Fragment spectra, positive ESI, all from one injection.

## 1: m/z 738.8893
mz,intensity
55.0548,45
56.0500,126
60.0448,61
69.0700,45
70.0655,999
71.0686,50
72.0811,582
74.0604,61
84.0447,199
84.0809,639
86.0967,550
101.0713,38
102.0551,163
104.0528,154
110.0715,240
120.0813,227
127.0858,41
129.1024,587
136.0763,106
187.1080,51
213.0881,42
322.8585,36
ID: Small ions: 136.0763 C8H10NO+, 129.1024 C6H13N2O+, 120.0813 C8H10N+, 110.0715 C5H8N3+, 102.0551 C4H8NO2+, 86.0967 C5H12N+, 84.0809 C5H10N+, 84.0447 C4H6NO+, 74.0604 C3H8NO+, 72.0811 C4H10N+, 70.0655 C4H8N+, 60.0448 C2H6NO+, 56.0500 C3H6N+. Often a marker: 120.0813 (phenylalanine immonium), 110.0715 (histidine immonium), 86.0967 (leucine or isoleucine immonium); isomers are possible. Eluted at 204 s.

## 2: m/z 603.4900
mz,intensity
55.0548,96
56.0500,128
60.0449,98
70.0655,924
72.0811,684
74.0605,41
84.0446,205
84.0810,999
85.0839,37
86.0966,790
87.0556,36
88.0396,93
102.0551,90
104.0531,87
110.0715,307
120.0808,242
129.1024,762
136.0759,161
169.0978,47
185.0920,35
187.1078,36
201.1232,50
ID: Small ions: 136.0759 C8H10NO+, 129.1024 C6H13N2O+, 120.0808 C8H10N+, 110.0715 C5H8N3+, 102.0551 C4H8NO2+, 88.0396 C3H6NO2+, 86.0966 C5H12N+, 84.0810 C5H10N+, 84.0446 C4H6NO+, 72.0811 C4H10N+, 70.0655 C4H8N+, 60.0449 C2H6NO+, 56.0500 C3H6N+, 55.0548 C4H7+. Often a marker: 136.0759 (tyrosine immonium), 120.0808 (phenylalanine immonium), 110.0715 (histidine immonium); isomers are possible. Ranked ion formulas (unconfirmed): C40H63N2O2+ (score 0.14, explains 86%). Eluted at 208 s.

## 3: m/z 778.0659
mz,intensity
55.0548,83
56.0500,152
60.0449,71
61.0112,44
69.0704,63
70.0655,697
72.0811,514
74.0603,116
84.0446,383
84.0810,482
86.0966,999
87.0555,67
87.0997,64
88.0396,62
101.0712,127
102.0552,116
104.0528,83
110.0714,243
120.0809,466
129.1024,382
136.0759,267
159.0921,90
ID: Small ions: 159.0921 C10H11N2+, 136.0759 C8H10NO+, 129.1024 C6H13N2O+, 120.0809 C8H10N+, 110.0714 C5H8N3+, 102.0552 C4H8NO2+, 101.0712 C4H9N2O+, 88.0396 C3H6NO2+, 87.0555 C3H7N2O+, 86.0966 C5H12N+, 84.0810 C5H10N+, 84.0446 C4H6NO+, 74.0603 C3H8NO+, 72.0811 C4H10N+, 70.0655 C4H8N+, 69.0704 C5H9+, 60.0449 C2H6NO+, 56.0500 C3H6N+, 55.0548 C4H7+. Often a marker: 136.0759 (tyrosine immonium), 120.0809 (phenylalanine immonium), 110.0714 (histidine immonium); isomers are possible. Eluted at 315 s.

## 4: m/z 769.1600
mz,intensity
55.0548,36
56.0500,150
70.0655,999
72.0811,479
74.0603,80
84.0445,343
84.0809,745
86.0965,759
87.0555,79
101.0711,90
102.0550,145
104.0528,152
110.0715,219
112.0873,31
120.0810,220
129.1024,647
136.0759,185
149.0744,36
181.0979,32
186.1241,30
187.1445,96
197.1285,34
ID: Small ions: 136.0759 C8H10NO+, 129.1024 C6H13N2O+, 120.0810 C8H10N+, 110.0715 C5H8N3+, 102.0550 C4H8NO2+, 101.0711 C4H9N2O+, 87.0555 C3H7N2O+, 86.0965 C5H12N+, 84.0809 C5H10N+, 84.0445 C4H6NO+, 74.0603 C3H8NO+, 72.0811 C4H10N+, 70.0655 C4H8N+, 56.0500 C3H6N+. Often a marker: 136.0759 (tyrosine immonium), 120.0810 (phenylalanine immonium), 110.0715 (histidine immonium); isomers are possible. Eluted at 223 s.

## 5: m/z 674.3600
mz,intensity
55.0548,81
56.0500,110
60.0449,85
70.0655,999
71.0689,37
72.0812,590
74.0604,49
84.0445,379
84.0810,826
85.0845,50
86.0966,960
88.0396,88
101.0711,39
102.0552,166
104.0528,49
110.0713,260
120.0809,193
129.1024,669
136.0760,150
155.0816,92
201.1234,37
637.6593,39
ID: Small ions: 155.0816 C7H11N2O2+, 136.0760 C8H10NO+, 129.1024 C6H13N2O+, 120.0809 C8H10N+, 110.0713 C5H8N3+, 102.0552 C4H8NO2+, 88.0396 C3H6NO2+, 86.0966 C5H12N+, 84.0810 C5H10N+, 84.0445 C4H6NO+, 72.0812 C4H10N+, 70.0655 C4H8N+, 60.0449 C2H6NO+, 56.0500 C3H6N+, 55.0548 C4H7+. Often a marker: 136.0760 (tyrosine immonium), 120.0809 (phenylalanine immonium), 110.0713 (histidine immonium); isomers are possible. Eluted at 209 s.

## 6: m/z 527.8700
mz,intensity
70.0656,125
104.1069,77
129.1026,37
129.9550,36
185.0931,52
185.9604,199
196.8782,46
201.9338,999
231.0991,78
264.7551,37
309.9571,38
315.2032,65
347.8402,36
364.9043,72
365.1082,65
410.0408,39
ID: Small ions: 104.1069 C5H14NO+, 70.0656 C4H8N+. Eluted at 16 s.

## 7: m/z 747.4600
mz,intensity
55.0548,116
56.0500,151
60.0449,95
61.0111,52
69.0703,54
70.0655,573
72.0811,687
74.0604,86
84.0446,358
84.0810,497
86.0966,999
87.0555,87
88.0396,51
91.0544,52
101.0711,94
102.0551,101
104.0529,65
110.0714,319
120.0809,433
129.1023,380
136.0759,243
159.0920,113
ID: Small ions: 159.0920 C10H11N2+, 136.0759 C8H10NO+, 129.1023 C6H13N2O+, 120.0809 C8H10N+, 110.0714 C5H8N3+, 102.0551 C4H8NO2+, 101.0711 C4H9N2O+, 91.0544 C7H7+, 88.0396 C3H6NO2+, 87.0555 C3H7N2O+, 86.0966 C5H12N+, 84.0810 C5H10N+, 84.0446 C4H6NO+, 74.0604 C3H8NO+, 72.0811 C4H10N+, 70.0655 C4H8N+, 69.0703 C5H9+, 60.0449 C2H6NO+, 56.0500 C3H6N+, 55.0548 C4H7+. Often a marker: 136.0759 (tyrosine immonium), 120.0809 (phenylalanine immonium), 110.0714 (histidine immonium); isomers are possible. Eluted at 287 s.

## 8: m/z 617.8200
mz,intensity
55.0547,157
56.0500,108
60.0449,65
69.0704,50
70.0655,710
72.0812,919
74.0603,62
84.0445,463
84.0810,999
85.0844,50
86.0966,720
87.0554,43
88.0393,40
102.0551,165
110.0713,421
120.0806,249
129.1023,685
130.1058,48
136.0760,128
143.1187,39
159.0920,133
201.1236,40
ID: Small ions: 159.0920 C10H11N2+, 136.0760 C8H10NO+, 129.1023 C6H13N2O+, 120.0806 C8H10N+, 110.0713 C5H8N3+, 102.0551 C4H8NO2+, 86.0966 C5H12N+, 84.0810 C5H10N+, 84.0445 C4H6NO+, 74.0603 C3H8NO+, 72.0812 C4H10N+, 70.0655 C4H8N+, 60.0449 C2H6NO+, 56.0500 C3H6N+, 55.0547 C4H7+. Often a marker: 120.0806 (phenylalanine immonium), 110.0713 (histidine immonium), 86.0966 (leucine or isoleucine immonium); isomers are possible. Eluted at 214 s.

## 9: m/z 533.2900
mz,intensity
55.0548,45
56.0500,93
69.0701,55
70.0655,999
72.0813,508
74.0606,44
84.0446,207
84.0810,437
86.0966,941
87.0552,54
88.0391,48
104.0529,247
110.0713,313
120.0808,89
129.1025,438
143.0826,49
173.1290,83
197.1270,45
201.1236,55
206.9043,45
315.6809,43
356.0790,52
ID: Small ions: 173.1290 C8H17N2O2+, 129.1025 C6H13N2O+, 120.0808 C8H10N+, 110.0713 C5H8N3+, 87.0552 C3H7N2O+, 86.0966 C5H12N+, 84.0810 C5H10N+, 84.0446 C4H6NO+, 72.0813 C4H10N+, 70.0655 C4H8N+, 69.0701 C5H9+, 56.0500 C3H6N+. Often a marker: 110.0713 (histidine immonium), 86.0966 (leucine or isoleucine immonium), 84.0810 (lysine or pipecolate immonium); isomers are possible. Eluted at 199 s.

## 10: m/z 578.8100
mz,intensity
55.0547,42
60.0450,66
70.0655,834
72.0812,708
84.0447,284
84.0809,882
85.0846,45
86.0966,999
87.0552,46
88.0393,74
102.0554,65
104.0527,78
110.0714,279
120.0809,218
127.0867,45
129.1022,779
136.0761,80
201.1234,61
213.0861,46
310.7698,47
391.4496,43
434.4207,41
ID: Small ions: 136.0761 C8H10NO+, 129.1022 C6H13N2O+, 120.0809 C8H10N+, 110.0714 C5H8N3+, 102.0554 C4H8NO2+, 88.0393 C3H6NO2+, 86.0966 C5H12N+, 84.0809 C5H10N+, 84.0447 C4H6NO+, 72.0812 C4H10N+, 70.0655 C4H8N+, 60.0450 C2H6NO+. Often a marker: 120.0809 (phenylalanine immonium), 110.0714 (histidine immonium), 86.0966 (leucine or isoleucine immonium); isomers are possible. Eluted at 210 s.

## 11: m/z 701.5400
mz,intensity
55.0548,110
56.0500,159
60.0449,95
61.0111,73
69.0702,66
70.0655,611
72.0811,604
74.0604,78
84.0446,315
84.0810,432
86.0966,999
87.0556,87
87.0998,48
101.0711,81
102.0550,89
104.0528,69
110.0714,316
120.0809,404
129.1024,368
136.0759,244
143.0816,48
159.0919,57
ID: Small ions: 159.0919 C10H11N2+, 136.0759 C8H10NO+, 129.1024 C6H13N2O+, 120.0809 C8H10N+, 110.0714 C5H8N3+, 102.0550 C4H8NO2+, 101.0711 C4H9N2O+, 87.0556 C3H7N2O+, 86.0966 C5H12N+, 84.0810 C5H10N+, 84.0446 C4H6NO+, 74.0604 C3H8NO+, 72.0811 C4H10N+, 70.0655 C4H8N+, 69.0702 C5H9+, 60.0449 C2H6NO+, 56.0500 C3H6N+, 55.0548 C4H7+. Often a marker: 136.0759 (tyrosine immonium), 120.0809 (phenylalanine immonium), 110.0714 (histidine immonium); isomers are possible. Eluted at 279 s.

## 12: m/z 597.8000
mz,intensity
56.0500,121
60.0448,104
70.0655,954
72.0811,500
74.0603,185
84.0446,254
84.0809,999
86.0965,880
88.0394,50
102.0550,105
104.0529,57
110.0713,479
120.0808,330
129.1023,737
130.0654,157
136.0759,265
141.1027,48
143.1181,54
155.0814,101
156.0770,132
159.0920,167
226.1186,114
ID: Small ions: 159.0920 C10H11N2+, 156.0770 C6H10N3O2+, 155.0814 C7H11N2O2+, 143.1181 C7H15N2O+, 136.0759 C8H10NO+, 130.0654 C9H8N+, 129.1023 C6H13N2O+, 120.0808 C8H10N+, 110.0713 C5H8N3+, 102.0550 C4H8NO2+, 88.0394 C3H6NO2+, 86.0965 C5H12N+, 84.0809 C5H10N+, 84.0446 C4H6NO+, 74.0603 C3H8NO+, 72.0811 C4H10N+, 70.0655 C4H8N+, 60.0448 C2H6NO+, 56.0500 C3H6N+. Often a marker: 159.0920 (tryptophan immonium), 136.0759 (tyrosine immonium), 130.0654 (indole methylene); isomers are possible. Eluted at 209 s.

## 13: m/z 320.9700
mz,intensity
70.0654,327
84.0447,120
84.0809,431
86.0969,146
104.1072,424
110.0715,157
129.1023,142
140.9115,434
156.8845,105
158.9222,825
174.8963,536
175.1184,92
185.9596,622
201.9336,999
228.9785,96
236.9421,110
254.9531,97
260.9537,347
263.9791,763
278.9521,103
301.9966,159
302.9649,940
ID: Likely inorganic or metal-containing ion. Eluted at 17 s.

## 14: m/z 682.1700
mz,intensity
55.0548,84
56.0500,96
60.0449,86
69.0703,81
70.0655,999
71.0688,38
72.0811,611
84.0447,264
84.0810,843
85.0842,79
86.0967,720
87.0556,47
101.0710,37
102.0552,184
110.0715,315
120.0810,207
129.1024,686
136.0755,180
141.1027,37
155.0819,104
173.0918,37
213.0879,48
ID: Small ions: 155.0819 C7H11N2O2+, 129.1024 C6H13N2O+, 120.0810 C8H10N+, 110.0715 C5H8N3+, 102.0552 C4H8NO2+, 86.0967 C5H12N+, 84.0810 C5H10N+, 84.0447 C4H6NO+, 72.0811 C4H10N+, 70.0655 C4H8N+, 69.0703 C5H9+, 60.0449 C2H6NO+, 56.0500 C3H6N+, 55.0548 C4H7+. Often a marker: 120.0810 (phenylalanine immonium), 110.0715 (histidine immonium), 86.0967 (leucine or isoleucine immonium); isomers are possible. Eluted at 206 s.

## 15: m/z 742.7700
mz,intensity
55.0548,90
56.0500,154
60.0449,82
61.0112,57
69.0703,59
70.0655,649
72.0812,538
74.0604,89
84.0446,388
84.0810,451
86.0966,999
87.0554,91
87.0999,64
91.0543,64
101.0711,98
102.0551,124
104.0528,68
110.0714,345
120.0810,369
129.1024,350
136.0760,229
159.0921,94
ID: Small ions: 159.0921 C10H11N2+, 136.0760 C8H10NO+, 129.1024 C6H13N2O+, 120.0810 C8H10N+, 110.0714 C5H8N3+, 102.0551 C4H8NO2+, 101.0711 C4H9N2O+, 91.0543 C7H7+, 87.0554 C3H7N2O+, 86.0966 C5H12N+, 84.0810 C5H10N+, 84.0446 C4H6NO+, 74.0604 C3H8NO+, 72.0812 C4H10N+, 70.0655 C4H8N+, 69.0703 C5H9+, 60.0449 C2H6NO+, 56.0500 C3H6N+, 55.0548 C4H7+. Often a marker: 136.0760 (tyrosine immonium), 120.0810 (phenylalanine immonium), 110.0714 (histidine immonium); isomers are possible. Eluted at 289 s.

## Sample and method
Source: Mus musculus
MS platform: Q Exactive
Material: colon
Method: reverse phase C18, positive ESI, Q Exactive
Extract: methanol-water (1:1)
Project: ABX 3D Mouse Plates 1-16
Keywords: 3DMouse
